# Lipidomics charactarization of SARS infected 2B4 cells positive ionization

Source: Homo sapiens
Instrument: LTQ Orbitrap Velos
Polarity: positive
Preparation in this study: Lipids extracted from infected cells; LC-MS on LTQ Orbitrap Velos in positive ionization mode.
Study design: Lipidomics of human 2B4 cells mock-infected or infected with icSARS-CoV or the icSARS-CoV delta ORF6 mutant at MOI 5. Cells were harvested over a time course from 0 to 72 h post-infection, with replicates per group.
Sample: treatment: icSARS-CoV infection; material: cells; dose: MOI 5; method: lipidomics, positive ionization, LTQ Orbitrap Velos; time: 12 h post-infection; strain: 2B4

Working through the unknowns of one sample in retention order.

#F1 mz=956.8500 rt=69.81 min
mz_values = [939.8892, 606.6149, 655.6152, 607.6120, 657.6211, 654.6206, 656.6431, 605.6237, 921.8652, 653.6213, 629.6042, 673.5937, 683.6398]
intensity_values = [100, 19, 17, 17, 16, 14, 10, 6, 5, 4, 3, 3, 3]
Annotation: Best ion formula, uncertain: C61H112NO6+. The selected precursor is its M+2 isotope peak.

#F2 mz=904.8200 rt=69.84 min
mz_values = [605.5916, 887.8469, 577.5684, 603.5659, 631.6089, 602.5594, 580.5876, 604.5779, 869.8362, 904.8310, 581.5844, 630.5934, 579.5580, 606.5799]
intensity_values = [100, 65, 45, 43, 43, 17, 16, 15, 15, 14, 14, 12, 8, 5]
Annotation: Ion formula C57H108NO6+; adduct and structure open. The selected precursor is its M+2 isotope peak.

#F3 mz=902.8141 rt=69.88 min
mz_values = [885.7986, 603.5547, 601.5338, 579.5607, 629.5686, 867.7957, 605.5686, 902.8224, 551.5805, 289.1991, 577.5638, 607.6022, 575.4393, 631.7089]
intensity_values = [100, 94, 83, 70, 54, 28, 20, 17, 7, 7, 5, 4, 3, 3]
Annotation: Best ion formula, uncertain: C57H108NO6+.

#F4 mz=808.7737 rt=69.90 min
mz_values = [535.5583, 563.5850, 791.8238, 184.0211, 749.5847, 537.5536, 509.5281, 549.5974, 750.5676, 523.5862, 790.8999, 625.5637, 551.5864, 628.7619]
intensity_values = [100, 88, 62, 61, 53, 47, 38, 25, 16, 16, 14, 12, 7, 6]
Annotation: Best ion formula, uncertain: C51H102NO5+. A better scan would help confirm this.

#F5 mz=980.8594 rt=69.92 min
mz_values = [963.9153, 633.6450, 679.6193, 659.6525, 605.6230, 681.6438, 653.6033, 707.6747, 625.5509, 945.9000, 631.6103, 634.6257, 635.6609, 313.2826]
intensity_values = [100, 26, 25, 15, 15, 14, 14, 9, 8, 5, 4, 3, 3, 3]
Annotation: Best ion formula, uncertain: C63H114NO6+.

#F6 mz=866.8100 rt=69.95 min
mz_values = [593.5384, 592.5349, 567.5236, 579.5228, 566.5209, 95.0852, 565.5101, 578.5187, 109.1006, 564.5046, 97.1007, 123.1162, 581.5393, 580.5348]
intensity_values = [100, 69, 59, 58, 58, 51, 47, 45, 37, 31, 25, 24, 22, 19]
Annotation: Small ions: 123.1162 C9H15+, 109.1006 C8H13+, 97.1007 C7H13+, 95.0852 C7H11+.

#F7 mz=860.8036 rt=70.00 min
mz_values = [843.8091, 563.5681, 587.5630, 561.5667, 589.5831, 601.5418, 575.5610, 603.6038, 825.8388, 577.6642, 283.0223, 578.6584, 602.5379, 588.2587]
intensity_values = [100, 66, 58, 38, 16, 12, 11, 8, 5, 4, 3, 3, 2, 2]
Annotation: Ion formula C55H106NO5+; adduct and structure open. A better scan would help confirm this.

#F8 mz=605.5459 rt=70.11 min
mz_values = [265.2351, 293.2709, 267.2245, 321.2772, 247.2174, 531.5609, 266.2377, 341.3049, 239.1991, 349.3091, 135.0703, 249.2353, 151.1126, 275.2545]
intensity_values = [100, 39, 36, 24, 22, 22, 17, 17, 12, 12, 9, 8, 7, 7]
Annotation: Best ion formula, uncertain: C39H73O4+. A better scan would help confirm this.

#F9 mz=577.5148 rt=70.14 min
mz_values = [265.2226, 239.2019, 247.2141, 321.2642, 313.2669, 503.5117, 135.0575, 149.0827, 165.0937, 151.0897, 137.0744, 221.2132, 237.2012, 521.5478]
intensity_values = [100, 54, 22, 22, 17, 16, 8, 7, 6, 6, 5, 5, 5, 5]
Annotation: Best ion formula, uncertain: C37H69O4+. A better scan would help confirm this.

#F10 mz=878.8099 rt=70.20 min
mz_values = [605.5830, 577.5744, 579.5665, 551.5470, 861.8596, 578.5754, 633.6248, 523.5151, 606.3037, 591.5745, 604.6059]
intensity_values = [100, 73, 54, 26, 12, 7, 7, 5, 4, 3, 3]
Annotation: Best ion formula, uncertain: C55H108NO6+. Estimated probability 0.80.
Peak formulas, by exact mass: 579.5665 = C38H75O3+; 605.5830 = C40H77O3+

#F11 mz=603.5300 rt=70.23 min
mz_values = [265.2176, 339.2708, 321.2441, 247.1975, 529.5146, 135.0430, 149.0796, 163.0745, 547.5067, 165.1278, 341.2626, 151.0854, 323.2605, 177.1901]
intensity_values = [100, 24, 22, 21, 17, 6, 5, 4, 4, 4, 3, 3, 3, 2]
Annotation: Ion formula C39H71O4+; adduct and structure open. A better scan would help confirm this.

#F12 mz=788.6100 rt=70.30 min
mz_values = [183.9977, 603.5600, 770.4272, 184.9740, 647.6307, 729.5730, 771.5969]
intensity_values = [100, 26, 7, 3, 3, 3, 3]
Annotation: Best ion formula, uncertain: C44H87NO8P+. A better scan would help confirm this.

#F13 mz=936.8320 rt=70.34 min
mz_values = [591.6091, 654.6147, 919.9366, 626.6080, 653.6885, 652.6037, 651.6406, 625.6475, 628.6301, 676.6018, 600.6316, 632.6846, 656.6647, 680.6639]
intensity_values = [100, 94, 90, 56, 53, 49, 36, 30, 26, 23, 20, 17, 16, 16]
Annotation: Best ion formula, uncertain: C61H110NO5+. A better scan would help confirm this.

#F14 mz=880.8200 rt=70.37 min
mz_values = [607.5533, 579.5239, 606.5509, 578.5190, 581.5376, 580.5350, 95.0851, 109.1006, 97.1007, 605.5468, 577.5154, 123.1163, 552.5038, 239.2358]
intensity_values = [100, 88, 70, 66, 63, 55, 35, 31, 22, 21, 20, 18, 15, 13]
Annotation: Best ion formula, uncertain: C55H108NO6+. The selected precursor is its M+2 isotope peak.

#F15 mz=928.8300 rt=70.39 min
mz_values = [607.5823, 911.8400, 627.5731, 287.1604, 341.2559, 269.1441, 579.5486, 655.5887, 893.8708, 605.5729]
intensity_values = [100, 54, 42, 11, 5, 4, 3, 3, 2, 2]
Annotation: Best ion formula, uncertain: C59H110NO6+.
